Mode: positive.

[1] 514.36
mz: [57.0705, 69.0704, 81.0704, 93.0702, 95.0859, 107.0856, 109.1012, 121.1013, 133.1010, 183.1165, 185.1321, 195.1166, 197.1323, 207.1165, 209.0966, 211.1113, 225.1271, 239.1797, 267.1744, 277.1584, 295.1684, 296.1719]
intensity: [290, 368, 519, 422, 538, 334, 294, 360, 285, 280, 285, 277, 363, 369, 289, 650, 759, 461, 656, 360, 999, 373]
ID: Small ions: 109.1012 C8H13+, 107.0856 C8H11+, 95.0859 C7H11+, 93.0702 C7H9+, 81.0704 C6H9+, 69.0704 C5H9+. tR 7.6 min.

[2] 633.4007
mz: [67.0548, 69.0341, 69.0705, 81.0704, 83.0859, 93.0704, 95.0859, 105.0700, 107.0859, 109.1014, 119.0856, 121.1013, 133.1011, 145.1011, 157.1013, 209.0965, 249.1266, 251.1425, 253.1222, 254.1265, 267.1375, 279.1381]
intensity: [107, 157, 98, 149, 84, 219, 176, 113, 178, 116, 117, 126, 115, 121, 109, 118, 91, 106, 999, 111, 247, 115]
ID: Small ions: 157.1013 C12H13+, 119.0856 C9H11+, 109.1014 C8H13+, 107.0859 C8H11+, 105.0700 C8H9+, 95.0859 C7H11+, 93.0704 C7H9+, 83.0859 C6H11+, 81.0704 C6H9+, 69.0341 C4H5O+, 67.0548 C5H7+. tR 7.3 min.

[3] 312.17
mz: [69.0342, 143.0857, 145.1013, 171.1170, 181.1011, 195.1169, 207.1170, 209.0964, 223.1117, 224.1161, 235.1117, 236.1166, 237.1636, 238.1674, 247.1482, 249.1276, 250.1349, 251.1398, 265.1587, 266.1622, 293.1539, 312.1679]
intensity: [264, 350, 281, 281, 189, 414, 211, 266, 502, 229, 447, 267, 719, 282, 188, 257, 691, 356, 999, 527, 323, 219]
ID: Small ions: 171.1170 C13H15+, 143.0857 C11H11+. tR 7.5 min.

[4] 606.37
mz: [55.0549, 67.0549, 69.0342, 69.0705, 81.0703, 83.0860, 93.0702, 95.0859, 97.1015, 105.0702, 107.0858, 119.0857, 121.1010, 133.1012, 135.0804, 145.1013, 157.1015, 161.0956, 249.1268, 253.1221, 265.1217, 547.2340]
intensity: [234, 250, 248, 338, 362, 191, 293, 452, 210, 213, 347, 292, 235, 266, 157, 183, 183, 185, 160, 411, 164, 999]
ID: Small ions: 157.1015 C12H13+, 135.0804 C9H11O+, 119.0857 C9H11+, 107.0858 C8H11+, 105.0702 C8H9+, 97.1015 C7H13+, 95.0859 C7H11+, 93.0702 C7H9+, 83.0860 C6H11+, 81.0703 C6H9+. tR 7.3 min.

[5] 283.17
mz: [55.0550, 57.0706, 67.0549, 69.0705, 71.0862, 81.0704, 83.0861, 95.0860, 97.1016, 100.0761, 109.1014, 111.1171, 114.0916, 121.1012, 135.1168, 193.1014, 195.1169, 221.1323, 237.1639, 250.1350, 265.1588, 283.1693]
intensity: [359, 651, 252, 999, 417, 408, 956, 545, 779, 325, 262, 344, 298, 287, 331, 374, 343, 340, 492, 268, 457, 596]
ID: Small ions: 111.1171 C8H15+, 109.1014 C8H13+, 97.1016 C7H13+, 95.0860 C7H11+, 83.0861 C6H11+, 81.0704 C6H9+, 69.0705 C5H9+, 67.0549 C5H7+. tR 7.5 min.

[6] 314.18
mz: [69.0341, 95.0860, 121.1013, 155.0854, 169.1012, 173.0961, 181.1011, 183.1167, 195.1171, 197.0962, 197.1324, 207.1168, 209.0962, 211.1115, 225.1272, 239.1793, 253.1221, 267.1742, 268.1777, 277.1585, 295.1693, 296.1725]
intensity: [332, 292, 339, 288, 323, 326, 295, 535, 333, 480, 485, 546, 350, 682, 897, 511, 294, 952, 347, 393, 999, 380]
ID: Small ions: 95.0860 C7H11+, 69.0341 C4H5O+. tR 7.6 min.

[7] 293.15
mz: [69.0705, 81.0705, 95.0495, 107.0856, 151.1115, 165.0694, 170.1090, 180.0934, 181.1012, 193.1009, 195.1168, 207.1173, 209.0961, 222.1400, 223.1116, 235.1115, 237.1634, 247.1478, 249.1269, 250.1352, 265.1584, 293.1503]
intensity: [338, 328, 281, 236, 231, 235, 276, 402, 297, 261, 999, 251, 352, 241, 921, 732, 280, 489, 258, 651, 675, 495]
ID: Small ions: 151.1115 C10H15O+, 107.0856 C8H11+, 95.0495 C6H7O+, 81.0705 C6H9+, 69.0705 C5H9+. tR 7.7 min.

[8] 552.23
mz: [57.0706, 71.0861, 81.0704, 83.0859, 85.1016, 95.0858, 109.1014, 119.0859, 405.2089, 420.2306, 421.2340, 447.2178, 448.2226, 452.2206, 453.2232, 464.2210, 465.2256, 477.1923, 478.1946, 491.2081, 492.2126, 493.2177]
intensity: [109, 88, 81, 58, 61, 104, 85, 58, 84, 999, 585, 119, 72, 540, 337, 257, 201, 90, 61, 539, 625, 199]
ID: Small ions: 119.0859 C9H11+, 109.1014 C8H13+, 95.0858 C7H11+, 85.1016 C6H13+, 83.0859 C6H11+, 81.0704 C6H9+, 71.0861 C5H11+. tR 7.7 min.

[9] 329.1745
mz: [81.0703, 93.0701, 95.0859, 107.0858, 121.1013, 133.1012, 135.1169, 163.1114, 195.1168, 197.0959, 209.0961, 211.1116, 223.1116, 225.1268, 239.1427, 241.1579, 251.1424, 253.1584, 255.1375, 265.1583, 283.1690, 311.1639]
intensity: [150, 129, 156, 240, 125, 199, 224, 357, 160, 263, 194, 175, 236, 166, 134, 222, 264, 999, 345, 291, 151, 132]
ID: Small ions: 107.0858 C8H11+, 95.0859 C7H11+, 93.0701 C7H9+, 81.0703 C6H9+. tR 7.8 min.

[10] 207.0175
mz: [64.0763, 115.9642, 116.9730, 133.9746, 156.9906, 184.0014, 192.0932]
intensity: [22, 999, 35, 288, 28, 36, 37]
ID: Likely inorganic or metal-containing ion. tR 7.6 min.

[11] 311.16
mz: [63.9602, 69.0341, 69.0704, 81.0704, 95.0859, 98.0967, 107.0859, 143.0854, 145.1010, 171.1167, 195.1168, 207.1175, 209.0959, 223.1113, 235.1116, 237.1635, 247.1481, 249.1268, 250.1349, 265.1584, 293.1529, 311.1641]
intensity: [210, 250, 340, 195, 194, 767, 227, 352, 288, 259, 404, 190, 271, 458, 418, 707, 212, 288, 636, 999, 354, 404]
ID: Small ions: 171.1167 C13H15+, 143.0854 C11H11+, 107.0859 C8H11+, 98.0967 C6H12N+, 95.0859 C7H11+, 81.0704 C6H9+, 69.0704 C5H9+, 69.0341 C4H5O+. tR 7.7 min.

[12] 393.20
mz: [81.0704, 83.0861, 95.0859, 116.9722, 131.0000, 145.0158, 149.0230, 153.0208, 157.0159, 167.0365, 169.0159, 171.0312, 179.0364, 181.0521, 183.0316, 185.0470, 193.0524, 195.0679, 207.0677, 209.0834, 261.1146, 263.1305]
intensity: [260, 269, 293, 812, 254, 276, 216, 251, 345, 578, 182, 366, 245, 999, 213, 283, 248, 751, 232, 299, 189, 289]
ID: Small ions: 95.0859 C7H11+, 83.0861 C6H11+, 81.0704 C6H9+. tR 7.5 min.

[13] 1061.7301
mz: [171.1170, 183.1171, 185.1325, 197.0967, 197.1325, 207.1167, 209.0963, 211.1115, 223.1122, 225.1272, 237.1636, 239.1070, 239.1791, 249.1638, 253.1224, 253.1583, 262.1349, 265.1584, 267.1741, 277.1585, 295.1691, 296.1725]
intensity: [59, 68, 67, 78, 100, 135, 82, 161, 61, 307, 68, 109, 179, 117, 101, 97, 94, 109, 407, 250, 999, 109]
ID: Small ions: 171.1170 C13H15+. tR 7.6 min.

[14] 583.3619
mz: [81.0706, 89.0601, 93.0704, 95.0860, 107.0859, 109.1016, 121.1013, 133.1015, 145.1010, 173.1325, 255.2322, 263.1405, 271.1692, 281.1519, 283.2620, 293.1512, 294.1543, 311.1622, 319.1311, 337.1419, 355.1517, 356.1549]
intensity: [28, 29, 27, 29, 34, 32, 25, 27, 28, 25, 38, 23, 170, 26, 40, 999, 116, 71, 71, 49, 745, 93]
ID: No annotation. tR 7.8 min.

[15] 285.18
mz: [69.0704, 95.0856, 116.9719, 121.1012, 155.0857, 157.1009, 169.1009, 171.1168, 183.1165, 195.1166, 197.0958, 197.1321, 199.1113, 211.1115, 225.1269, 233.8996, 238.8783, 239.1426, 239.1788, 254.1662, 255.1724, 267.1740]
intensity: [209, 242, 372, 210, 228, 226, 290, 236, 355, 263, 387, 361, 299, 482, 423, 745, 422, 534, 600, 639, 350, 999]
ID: Small ions: 95.0856 C7H11+, 69.0704 C5H9+. tR 7.6 min.

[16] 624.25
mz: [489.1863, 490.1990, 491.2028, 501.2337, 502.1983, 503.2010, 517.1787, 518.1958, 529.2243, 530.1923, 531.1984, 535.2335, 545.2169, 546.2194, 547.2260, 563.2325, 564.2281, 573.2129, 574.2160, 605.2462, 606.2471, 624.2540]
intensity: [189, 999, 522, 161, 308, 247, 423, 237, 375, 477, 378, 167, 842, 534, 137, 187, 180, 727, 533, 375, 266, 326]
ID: Unknown. tR 7.4 min.

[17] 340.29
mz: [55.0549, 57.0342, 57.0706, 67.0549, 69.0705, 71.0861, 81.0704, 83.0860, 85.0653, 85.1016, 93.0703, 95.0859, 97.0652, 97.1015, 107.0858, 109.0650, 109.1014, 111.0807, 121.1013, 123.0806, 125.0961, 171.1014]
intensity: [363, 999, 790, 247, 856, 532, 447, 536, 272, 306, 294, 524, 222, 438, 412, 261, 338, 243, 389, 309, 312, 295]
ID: Small ions: 125.0961 C8H13O+, 123.0806 C8H11O+, 111.0807 C7H11O+, 109.1014 C8H13+, 109.0650 C7H9O+, 107.0858 C8H11+, 97.1015 C7H13+, 97.0652 C6H9O+, 95.0859 C7H11+, 93.0703 C7H9+, 85.1016 C6H13+, 85.0653 C5H9O+, 83.0860 C6H11+, 81.0704 C6H9+, 71.0861 C5H11+, 69.0705 C5H9+, 67.0549 C5H7+. tR 7.6 min.

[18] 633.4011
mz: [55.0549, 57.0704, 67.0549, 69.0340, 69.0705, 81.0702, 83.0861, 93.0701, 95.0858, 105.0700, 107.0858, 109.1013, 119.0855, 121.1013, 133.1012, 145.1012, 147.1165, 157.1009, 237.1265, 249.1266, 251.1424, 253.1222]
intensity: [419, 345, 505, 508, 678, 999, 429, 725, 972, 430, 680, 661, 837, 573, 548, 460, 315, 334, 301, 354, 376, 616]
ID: Small ions: 119.0855 C9H11+, 109.1013 C8H13+, 107.0858 C8H11+, 105.0700 C8H9+, 95.0858 C7H11+, 93.0701 C7H9+, 83.0861 C6H11+, 81.0702 C6H9+, 69.0705 C5H9+, 69.0340 C4H5O+, 67.0549 C5H7+, 57.0704 C4H9+. tR 7.7 min.

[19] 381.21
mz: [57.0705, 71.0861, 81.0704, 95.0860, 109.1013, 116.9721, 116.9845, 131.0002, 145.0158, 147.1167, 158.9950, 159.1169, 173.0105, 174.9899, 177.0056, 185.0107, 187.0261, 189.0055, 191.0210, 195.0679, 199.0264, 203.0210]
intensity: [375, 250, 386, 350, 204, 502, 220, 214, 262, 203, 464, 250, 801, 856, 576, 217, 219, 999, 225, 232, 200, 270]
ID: Small ions: 159.1169 C12H15+, 147.1167 C11H15+, 109.1013 C8H13+, 95.0860 C7H11+, 81.0704 C6H9+, 71.0861 C5H11+. tR 7.4 min.

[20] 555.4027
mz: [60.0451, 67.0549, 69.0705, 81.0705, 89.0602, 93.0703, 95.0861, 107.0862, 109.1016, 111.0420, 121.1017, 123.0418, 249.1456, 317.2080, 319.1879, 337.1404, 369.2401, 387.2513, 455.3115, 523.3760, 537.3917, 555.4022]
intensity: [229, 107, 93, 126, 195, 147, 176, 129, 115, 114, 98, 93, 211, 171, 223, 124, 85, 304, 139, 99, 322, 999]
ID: Small ions: 109.1016 C8H13+, 107.0862 C8H11+, 95.0861 C7H11+, 93.0703 C7H9+, 89.0602 C4H9O2+, 81.0705 C6H9+, 69.0705 C5H9+. Commonly read as 89.0602 (polyethylene glycol unit), though other structures fit. tR 7.5 min.

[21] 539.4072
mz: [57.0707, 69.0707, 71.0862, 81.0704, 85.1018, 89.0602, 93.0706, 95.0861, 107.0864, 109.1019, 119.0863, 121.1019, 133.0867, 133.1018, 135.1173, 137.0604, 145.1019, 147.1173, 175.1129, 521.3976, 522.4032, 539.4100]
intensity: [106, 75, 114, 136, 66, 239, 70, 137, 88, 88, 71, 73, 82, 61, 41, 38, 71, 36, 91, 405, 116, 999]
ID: Small ions: 147.1173 C11H15+, 137.0604 C8H9O2+, 95.0861 C7H11+, 89.0602 C4H9O2+, 85.1018 C6H13+, 81.0704 C6H9+. Commonly read as 89.0602 (polyethylene glycol unit), though other structures fit. tR 7.4 min.

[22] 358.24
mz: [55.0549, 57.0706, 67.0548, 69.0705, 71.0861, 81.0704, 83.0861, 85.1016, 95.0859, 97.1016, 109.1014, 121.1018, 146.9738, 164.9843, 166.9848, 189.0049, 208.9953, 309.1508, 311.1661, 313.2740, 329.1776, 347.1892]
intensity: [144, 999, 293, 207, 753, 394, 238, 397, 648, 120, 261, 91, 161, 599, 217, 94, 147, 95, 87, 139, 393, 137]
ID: Small ions: 109.1014 C8H13+, 97.1016 C7H13+, 95.0859 C7H11+, 85.1016 C6H13+, 83.0861 C6H11+, 81.0704 C6H9+, 71.0861 C5H11+, 69.0705 C5H9+, 67.0548 C5H7+. tR 7.4 min.

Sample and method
Source: Euphorbiaceae
Acquired on: Q-Exactive Plus
Preparation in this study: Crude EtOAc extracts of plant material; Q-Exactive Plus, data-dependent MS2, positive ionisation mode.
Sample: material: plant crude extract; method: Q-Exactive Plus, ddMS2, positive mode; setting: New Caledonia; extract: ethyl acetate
Dataset: New Caledonian Euphorbiaceae part1
Keywords: euphorbiaceae, new-caledonia
